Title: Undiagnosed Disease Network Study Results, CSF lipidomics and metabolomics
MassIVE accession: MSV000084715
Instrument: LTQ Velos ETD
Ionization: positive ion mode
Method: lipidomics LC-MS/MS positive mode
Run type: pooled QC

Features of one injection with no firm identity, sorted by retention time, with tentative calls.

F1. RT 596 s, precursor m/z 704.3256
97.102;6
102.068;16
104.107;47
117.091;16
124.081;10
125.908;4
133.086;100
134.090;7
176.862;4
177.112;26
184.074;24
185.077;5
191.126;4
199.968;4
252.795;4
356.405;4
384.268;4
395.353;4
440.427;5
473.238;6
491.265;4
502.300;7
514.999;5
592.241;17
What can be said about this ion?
Small ions: 133.086 C6H13O3+, 117.091 C6H13O2+, 104.107 C5H14NO+, 97.102 C7H13+. Possible markers: 133.086 (polyethylene glycol unit), 104.107 (choline).

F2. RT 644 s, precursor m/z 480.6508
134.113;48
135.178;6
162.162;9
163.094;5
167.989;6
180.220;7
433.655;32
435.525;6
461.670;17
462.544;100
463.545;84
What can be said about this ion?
Likely inorganic or metal-containing ion.

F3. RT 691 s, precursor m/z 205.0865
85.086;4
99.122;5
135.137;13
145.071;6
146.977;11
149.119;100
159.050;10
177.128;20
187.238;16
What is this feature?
Ion formula probably C12H13O3+. This scan alone may not settle the call. Some main peaks are unassigned, so the spectrum may be mixed.

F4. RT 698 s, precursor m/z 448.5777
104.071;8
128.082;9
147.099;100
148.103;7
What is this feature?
Small ions: 128.082 C5H10N3O+, 104.071 C4H10NO2+.

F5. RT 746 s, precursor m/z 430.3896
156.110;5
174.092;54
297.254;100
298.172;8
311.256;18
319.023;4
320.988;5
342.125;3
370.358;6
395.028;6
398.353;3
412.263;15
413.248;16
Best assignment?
Ion formula probably C25H52NO4+.

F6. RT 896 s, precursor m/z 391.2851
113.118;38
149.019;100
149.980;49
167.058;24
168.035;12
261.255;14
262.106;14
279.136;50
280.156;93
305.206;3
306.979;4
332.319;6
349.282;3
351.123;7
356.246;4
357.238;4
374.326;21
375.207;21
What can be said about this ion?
Ion formula probably C24H39O4+. Some main peaks are unassigned, so the spectrum may be mixed.

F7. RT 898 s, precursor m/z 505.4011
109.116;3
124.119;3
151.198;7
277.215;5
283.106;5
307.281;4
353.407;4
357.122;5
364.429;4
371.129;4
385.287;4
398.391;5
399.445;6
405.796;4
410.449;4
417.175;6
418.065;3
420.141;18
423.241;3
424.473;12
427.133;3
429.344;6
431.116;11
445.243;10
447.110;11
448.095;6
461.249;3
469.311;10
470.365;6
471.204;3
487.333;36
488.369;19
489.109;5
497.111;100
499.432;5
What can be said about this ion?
Ion formula probably C30H53N2O4+.

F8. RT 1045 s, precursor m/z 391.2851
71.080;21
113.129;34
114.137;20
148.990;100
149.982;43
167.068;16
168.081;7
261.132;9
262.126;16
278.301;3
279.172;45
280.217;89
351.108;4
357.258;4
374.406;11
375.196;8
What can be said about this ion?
Ion formula probably C24H39O4+. This scan alone may not settle the call. Some main peaks are unassigned, so the spectrum may be mixed.

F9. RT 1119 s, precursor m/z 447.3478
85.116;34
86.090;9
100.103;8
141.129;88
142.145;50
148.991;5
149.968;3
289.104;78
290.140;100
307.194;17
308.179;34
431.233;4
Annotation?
Ion formula probably C28H47O4+. Some main peaks are unassigned, so the spectrum may be mixed.

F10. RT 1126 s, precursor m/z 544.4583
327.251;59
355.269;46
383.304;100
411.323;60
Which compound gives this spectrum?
Ion formula probably C31H62NO6+.

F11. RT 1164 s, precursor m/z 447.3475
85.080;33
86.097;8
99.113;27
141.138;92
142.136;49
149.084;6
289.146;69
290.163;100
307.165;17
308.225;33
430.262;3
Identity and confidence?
Ion formula probably C28H47O4+. This scan alone may not settle the call. Some main peaks are unassigned, so the spectrum may be mixed.

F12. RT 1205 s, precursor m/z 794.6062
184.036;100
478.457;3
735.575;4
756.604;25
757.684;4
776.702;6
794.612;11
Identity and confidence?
Ion formula probably C46H85NO7P+. Another ion of the same compound would help confirm this.

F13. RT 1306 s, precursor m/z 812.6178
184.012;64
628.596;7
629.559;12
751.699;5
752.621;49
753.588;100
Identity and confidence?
Ion formula probably C46H87NO8P+. This scan alone may not settle the call.

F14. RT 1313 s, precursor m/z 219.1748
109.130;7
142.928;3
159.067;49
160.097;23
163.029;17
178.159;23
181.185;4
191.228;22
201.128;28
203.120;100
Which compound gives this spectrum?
Not annotated.

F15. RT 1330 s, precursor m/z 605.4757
383.377;16
405.371;100 "C25H50NaO2+"
433.394;10
439.414;14 "C28H55O3+ (loss of C7H11NaO3)"
461.402;83 "C30H53O3+ (loss of C5H13NaO3)"
Best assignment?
C35H66NaO6+; most likely C35H66O6 as [M+Na]+. No structure assigned. Likely class: Glycerolipids. This scan alone may not settle the call.
